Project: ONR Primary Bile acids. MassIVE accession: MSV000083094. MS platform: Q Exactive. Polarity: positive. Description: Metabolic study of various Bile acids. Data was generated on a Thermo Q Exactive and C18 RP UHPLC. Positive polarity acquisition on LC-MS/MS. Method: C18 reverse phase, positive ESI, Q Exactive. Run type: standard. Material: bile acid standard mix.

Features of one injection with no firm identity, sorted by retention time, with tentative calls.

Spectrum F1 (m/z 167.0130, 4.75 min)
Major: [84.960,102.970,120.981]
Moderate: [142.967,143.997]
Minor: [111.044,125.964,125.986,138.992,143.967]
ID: Likely inorganic or metal-containing ion. Estimated probability 0.80.

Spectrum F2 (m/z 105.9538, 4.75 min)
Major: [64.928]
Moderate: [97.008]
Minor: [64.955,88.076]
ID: Likely inorganic or metal-containing ion. A better scan would help confirm this. Estimated probability 0.78.

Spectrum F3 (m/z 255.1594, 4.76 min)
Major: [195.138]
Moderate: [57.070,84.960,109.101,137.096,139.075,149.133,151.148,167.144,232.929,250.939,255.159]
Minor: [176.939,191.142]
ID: Ion C14H23O4+, likely [M+H]+ of C14H22O4; structure open. Estimated probability 0.90.
Annotated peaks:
  57.070 C4H9+
  109.101 C8H13+
  137.096 C9H13O+
  139.075 C8H11O2+
  149.133 C11H17+
  151.148 C11H19+
  167.144 C11H19O+
  191.142 C13H19O+
  195.138 C12H19O2+
  255.159 C14H23O4+ precursor
